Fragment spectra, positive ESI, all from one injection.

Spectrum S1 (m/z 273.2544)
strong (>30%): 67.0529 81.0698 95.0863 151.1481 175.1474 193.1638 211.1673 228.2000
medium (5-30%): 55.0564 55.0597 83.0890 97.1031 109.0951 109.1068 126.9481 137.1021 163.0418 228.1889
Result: Fragments with one fitting formula: 151.1481 C11H19+, 95.0863 C7H11+, 81.0698 C6H9+. No confident formula. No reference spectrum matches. tR 21.6 min.

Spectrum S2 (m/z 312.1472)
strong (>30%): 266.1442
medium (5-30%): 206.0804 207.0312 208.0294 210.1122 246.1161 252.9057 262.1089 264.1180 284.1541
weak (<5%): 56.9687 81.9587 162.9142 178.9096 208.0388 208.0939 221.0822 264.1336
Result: Neutral losses: CO to 284.1541, CH2O2 to 266.1442. Candidate ion formulas, none certain: C12H26NO6S+ (score 0.26, explains 50%). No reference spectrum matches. tR 21.7 min.

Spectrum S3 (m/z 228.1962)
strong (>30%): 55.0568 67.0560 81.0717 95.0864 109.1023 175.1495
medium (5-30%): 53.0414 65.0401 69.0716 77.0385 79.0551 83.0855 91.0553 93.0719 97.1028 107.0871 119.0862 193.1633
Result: Ion formula C13H26NO2+; adduct and structure open. This scan alone may not settle the call. Some main peaks are unassigned, so the spectrum may be mixed. tR 21.7 min.

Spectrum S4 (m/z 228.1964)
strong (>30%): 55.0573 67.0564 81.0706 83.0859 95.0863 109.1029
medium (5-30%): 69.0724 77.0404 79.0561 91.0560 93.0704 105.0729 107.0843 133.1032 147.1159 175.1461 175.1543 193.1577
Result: Ion formula probably C13H26NO2+. This scan alone may not settle the call. Some main peaks are unassigned, so the spectrum may be mixed. tR 21.7 min.

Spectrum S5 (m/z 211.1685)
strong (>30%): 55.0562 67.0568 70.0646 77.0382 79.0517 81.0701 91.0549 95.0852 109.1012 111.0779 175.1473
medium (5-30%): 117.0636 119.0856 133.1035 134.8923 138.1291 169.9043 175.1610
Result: Neutral losses: 2 H2O to 175.1473. Fragments with one fitting formula: 138.1291 C9H16N+, 109.1012 C8H13+, 95.0852 C7H11+, 81.0701 C6H9+. No confident formula. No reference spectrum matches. tR 21.8 min.

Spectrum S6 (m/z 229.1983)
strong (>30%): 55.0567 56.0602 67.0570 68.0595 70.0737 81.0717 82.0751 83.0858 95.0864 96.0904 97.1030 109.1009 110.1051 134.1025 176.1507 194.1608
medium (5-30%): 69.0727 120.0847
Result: Neutral losses: H2O + NH3 to 194.1608. Ion formula C13H26NO2+; adduct and structure open. The selected precursor is its M+1 isotope peak. tR 21.8 min.

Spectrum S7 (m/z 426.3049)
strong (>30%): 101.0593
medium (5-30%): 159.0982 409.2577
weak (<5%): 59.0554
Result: Likely formula C20H40O8 ([M+NH4]+, ion C20H44NO8+). This scan alone may not settle the call. tR 22.0 min.
Ranked candidates for C20H40O8 [M+NH4]+: CC(=O)OCC(C)OCC(C)OCC(C)OCC(C)OCC(C)OCC(C)O (in silico) (0.09); CC(=O)OC(C)COC(C)COC(C)COC(C)COC(C)COC(C)CO (in silico) (0.03); not listed (0.88)

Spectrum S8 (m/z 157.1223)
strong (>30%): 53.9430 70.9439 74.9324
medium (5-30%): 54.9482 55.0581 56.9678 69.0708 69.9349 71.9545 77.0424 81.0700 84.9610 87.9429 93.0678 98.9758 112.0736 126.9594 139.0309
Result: Likely formula C9H16O2 ([M+H]+, ion C9H17O2+). Some main peaks are unassigned, so the spectrum may be mixed. tR 22.3 min.

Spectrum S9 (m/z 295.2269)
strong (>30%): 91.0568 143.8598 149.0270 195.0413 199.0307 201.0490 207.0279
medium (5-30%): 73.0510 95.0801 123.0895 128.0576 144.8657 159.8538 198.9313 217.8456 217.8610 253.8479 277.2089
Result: Ion formula C18H31O3+; adduct and structure open. This scan alone may not settle the call. Some main peaks are unassigned, so the spectrum may be mixed. tR 22.4 min.

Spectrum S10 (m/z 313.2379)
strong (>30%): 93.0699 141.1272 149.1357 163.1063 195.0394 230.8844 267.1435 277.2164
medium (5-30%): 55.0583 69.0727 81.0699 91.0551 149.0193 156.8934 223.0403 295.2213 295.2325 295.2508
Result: Neutral losses: 2 H2O to 277.2164. Likely formula C18H32O4 ([M+H]+, ion C18H33O4+). Some main peaks are unassigned, so the spectrum may be mixed. tR 22.5 min.

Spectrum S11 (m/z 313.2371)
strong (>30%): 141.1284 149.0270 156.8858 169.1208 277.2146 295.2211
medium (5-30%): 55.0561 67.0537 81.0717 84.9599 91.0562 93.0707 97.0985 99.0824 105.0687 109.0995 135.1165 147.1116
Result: Likely formula C18H32O4 ([M+H]+, ion C18H33O4+). tR 22.5 min.

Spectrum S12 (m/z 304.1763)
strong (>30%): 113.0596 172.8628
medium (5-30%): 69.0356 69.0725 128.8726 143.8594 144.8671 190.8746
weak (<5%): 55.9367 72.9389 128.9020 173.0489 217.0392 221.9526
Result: Likely C=C(C)C(=O)OCCOCCOCCOC(=O)C(=C)C (C14H22O6, [M+NH4]+). Some main peaks are unassigned, so the spectrum may be mixed. tR 22.6 min.

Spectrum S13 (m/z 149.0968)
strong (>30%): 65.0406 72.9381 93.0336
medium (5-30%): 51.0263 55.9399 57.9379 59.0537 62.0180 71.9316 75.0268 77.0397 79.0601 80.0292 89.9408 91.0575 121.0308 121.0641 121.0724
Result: Neutral losses: C4H8 to 93.0336. Fragments with one fitting formula: 77.0397 C6H5+. No confident formula. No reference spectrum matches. tR 22.7 min.

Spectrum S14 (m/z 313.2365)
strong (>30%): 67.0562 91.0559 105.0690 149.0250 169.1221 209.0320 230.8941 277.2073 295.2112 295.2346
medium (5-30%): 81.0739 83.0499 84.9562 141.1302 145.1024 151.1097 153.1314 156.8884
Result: Ion formula probably C18H33O4+. Some main peaks are unassigned, so the spectrum may be mixed. tR 22.8 min.

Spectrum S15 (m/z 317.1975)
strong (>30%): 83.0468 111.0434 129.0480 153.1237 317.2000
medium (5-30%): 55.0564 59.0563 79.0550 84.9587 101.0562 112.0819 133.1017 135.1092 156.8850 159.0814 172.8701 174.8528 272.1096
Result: Fragments with one fitting formula: 133.1017 C10H13+, 79.0550 C6H7+. No confident formula. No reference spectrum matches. tR 22.8 min.

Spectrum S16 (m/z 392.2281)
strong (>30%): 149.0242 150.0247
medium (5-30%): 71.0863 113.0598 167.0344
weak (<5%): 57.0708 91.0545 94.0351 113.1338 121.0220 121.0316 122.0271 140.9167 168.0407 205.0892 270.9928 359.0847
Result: [M+NH4]+ of C18H30O8; best candidate, uncertain: C=C(C)C(=O)OCCOCCOCCOCCOCCOC(=O)C(=C)C. This scan alone may not settle the call. tR 22.9 min.
Ranked candidates for C18H30O8 [M+NH4]+: C=C(C)C(=O)OCCOCCOCCOCCOCCOC(=O)C(=C)C (0.66); not listed (0.34)

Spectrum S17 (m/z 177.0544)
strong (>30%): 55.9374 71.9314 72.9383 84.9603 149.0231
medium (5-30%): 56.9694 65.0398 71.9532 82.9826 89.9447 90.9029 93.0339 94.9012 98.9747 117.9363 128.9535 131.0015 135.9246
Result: Neutral losses: C2H4 to 149.0231. Ion formula probably C10H9O3+. Some main peaks are unassigned, so the spectrum may be mixed. tR 22.9 min.

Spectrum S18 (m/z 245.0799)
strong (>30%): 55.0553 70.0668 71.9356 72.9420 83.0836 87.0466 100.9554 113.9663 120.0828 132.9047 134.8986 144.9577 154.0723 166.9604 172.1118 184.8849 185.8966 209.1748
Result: Fragments with one fitting formula: 55.0553 C4H7+. No confident formula. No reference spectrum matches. tR 23.0 min.

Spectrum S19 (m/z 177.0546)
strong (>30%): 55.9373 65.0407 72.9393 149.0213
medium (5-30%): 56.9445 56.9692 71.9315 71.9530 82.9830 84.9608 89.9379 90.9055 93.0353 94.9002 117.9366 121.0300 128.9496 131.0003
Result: Ion formula probably C10H9O3+. This spectrum alone may not be enough to confirm it. Some main peaks are unassigned, so the spectrum may be mixed. tR 23.0 min.

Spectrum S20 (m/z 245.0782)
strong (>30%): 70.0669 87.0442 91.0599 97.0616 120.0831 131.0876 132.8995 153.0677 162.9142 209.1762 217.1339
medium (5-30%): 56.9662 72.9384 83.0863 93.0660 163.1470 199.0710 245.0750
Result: Fragments with one fitting formula: 87.0442 C4H7O2+, 83.0863 C6H11+. No confident formula. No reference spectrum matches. tR 23.0 min.

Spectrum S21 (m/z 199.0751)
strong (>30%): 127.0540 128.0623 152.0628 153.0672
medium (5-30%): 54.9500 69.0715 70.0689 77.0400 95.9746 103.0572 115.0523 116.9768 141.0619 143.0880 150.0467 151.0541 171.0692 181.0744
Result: Likely formula C13H10O2 ([M+H]+, ion C13H11O2+). This scan alone may not settle the call. tR 23.1 min.

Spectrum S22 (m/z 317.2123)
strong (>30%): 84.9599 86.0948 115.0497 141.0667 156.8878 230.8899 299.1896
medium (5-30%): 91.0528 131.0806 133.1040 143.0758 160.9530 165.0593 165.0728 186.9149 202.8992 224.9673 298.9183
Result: Fragments with one fitting formula: 115.0497 C4H7N2O2+. No confident formula. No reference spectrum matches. tR 23.1 min.

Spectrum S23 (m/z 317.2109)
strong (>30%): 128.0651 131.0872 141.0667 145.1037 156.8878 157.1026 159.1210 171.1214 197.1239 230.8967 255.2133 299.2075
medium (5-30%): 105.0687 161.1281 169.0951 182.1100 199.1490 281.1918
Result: Neutral losses: 2 H2O to 281.1918. Likely formula C20H28O3 ([M+H]+, ion C20H29O3+). Some main peaks are unassigned, so the spectrum may be mixed. tR 23.3 min.

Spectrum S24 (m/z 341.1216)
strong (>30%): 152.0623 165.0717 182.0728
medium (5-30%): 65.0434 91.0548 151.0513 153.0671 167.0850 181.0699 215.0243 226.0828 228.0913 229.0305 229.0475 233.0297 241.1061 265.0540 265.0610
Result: Fragments with one fitting formula: 91.0548 C7H7+. Possible markers: 91.0548 (benzyl or tropylium). No confident formula. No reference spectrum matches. tR 23.3 min.

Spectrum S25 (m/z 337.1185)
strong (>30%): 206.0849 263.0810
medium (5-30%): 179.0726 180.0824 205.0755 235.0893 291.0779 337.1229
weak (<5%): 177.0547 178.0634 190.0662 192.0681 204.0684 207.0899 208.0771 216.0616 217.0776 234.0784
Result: Reads as metal adduct ion. tR 23.4 min.

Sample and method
Source given for the study: vinegar
Acquired on: Agilent 5977B,  TripleTOF5600
This injection: material: commercial vinegar
Project: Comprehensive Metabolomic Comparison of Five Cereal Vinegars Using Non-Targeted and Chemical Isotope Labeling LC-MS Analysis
